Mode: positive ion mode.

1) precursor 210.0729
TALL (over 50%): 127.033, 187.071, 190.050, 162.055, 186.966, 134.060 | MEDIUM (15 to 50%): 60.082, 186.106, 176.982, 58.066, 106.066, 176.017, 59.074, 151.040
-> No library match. No confident formula. By mass alone: 60.082 C3H10N+, 58.066 C3H8N+. Elutes at 55 s.

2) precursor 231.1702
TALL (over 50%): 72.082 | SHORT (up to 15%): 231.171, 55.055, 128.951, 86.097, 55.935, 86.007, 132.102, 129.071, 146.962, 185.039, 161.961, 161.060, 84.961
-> [M+H]+ of C11H22N2O3; a weak lead is ValylIsoleucine, CCC(C)C(NC(=O)C(N)C(C)C)C(=O)O or something close to it. Class: Carboxylic acids and derivatives. Estimated probability 0.59. Elutes at 119 s.
Candidates for C11H22N2O3 [M+H]+, with the chance of each: ValylIsoleucine, CCC(C)C(NC(=O)C(N)C(C)C)C(=O)O: 10%; Valylleucine, CC(C)CC(NC(=O)C(N)C(C)C)C(=O)O: 8%; none of these: 82%
Peak formulas, by exact mass: 231.171 = precursor; 132.102 = C6H14NO2+ loss of C5H9NO; 86.097 = C5H12N+; 72.082 = C4H10N+; 55.055 = C4H7+

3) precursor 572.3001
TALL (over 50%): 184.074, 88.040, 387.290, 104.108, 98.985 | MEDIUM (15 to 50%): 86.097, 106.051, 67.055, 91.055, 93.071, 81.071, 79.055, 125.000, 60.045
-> A weak lead: LPS 22:5, C28H46NO9P, [M+H]+. Estimated probability 0.64. Elutes at 181 s.
Peak formulas, by exact mass: 184.074 = C5H15NO4P+; 125.000 = C2H6O4P+; 106.051 = C3H8NO3+; 104.108 = C5H14NO+; 98.985 = H4O4P+; 93.071 = C7H9+; 91.055 = C7H7+; 88.040 = C3H6NO2+; 86.097 = C5H12N+; 81.071 = C6H9+; 79.055 = C6H7+; 67.055 = C5H7+; 60.045 = C2H6NO+

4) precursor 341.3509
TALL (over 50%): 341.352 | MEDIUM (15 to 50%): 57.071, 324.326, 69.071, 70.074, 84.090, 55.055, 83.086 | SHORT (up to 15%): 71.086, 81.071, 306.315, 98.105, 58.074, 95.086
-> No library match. No confident formula. Mass differences fit NH3 to 324.326, H2O + NH3 to 306.315. By mass alone: 95.086 C7H11+, 83.086 C6H11+, 81.071 C6H9+, 71.086 C5H11+, 69.071 C5H9+, 57.071 C4H9+, 55.055 C4H7+. Elutes at 212 s.

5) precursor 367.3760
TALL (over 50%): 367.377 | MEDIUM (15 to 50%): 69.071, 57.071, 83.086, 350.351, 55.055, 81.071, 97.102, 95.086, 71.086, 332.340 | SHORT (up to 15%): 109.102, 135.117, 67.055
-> A weak lead: FA 24:1 amide, C24H47NO, [M+H]+. The selected precursor is its M+1 isotope peak. Estimated probability 0.54. Elutes at 223 s.

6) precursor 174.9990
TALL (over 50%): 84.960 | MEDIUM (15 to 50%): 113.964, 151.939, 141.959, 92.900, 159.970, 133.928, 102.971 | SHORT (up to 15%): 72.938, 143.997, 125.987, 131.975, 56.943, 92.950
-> Reads as inorganic or metal-containing ion. Estimated probability 0.80. Elutes at 363 s.

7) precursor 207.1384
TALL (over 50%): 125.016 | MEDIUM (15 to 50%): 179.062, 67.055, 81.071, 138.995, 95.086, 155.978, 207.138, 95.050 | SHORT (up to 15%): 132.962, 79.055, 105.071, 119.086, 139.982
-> Tentative composition C13H19O2+. The call may need more than this one scan. Elutes at 450 s.

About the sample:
Organism or sample type: Mus musculus
Instrument: Q Exactive Plus
Preparation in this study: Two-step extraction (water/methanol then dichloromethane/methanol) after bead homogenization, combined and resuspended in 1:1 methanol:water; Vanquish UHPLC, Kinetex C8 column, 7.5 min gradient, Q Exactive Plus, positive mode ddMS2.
Latitude and longitude as deposited: 35.19 N, 97.44 W
Health: healthy
Extract: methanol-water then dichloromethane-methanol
Material: lung tissue
Method: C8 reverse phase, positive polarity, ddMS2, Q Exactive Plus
Treatment: uninfected control
Project: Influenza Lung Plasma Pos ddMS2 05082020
